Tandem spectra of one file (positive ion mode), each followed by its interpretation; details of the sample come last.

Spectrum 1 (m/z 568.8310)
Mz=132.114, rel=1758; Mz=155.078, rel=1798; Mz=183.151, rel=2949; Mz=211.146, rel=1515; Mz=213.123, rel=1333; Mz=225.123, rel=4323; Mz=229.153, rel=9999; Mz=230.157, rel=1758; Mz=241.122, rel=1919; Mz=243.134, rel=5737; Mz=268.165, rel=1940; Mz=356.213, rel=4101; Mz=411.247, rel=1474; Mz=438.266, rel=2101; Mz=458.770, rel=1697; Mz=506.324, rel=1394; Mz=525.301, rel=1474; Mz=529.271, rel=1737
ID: Unassigned. RT = 305 s

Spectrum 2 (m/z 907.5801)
Mz=104.112, rel=1706; Mz=146.981, rel=1827; Mz=201.125, rel=1659; Mz=243.129, rel=1587; Mz=281.178, rel=1587; Mz=313.271, rel=4711, annotation=C19H37O3+; Mz=369.186, rel=1706; Mz=393.239, rel=2307; Mz=454.292, rel=9999; Mz=455.297, rel=3942; Mz=458.225, rel=1562; Mz=502.310, rel=1610; Mz=518.317, rel=1947; Mz=519.331, rel=1803; Mz=520.304, rel=1587; Mz=630.202, rel=1587; Mz=704.367, rel=2019; Mz=728.497, rel=1538
ID: Best ion formula, uncertain: C42H89N2O14P2+. A better scan would help confirm this. RT = 401 s

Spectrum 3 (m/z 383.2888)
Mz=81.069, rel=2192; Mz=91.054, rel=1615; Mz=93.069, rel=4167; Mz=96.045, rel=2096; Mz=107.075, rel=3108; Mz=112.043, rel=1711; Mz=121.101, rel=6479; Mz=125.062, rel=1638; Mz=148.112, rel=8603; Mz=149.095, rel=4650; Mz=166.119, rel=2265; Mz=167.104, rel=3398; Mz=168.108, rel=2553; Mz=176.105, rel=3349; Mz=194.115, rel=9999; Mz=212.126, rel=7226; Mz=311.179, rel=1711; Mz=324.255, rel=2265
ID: The ion is C21H39N2O4+. RT = 479 s

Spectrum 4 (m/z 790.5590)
Mz=86.095, rel=647, annotation=C5H12N+; Mz=121.103, rel=553; Mz=137.136, rel=459; Mz=140.070, rel=559, annotation=C7H10NO2+; Mz=175.032, rel=582; Mz=184.072, rel=9999, annotation=C5H15NO4P+; Mz=185.076, rel=1994; Mz=279.276, rel=471; Mz=407.989, rel=412; Mz=603.529, rel=1023; Mz=605.547, rel=2447, annotation=C39H73O4+; Mz=606.555, rel=941, annotation=C35H77NO4P+; Mz=729.477, rel=471; Mz=730.488, rel=471; Mz=733.513, rel=441; Mz=788.544, rel=865; Mz=788.615, rel=641; Mz=790.560, rel=771, annotation=C42H81NO10P+ (precursor)
ID: Ion C42H81NO10P+, likely [M+H]+ of C42H80NO10P; structure open. Class: Glycerophospholipids. RT = 554 s

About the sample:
Species: Homo sapiens
Instrument: maXis
Preparation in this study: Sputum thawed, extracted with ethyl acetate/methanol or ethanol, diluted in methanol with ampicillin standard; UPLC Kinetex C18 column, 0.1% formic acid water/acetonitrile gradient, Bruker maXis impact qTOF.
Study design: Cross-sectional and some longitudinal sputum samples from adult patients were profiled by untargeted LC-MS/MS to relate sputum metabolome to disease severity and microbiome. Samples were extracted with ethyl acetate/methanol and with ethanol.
This injection: material: sputum; method: C18 reversed-phase, positive ESI, maXis qTOF
Data set: Cross Sectional CF Sputum Samples
Accession: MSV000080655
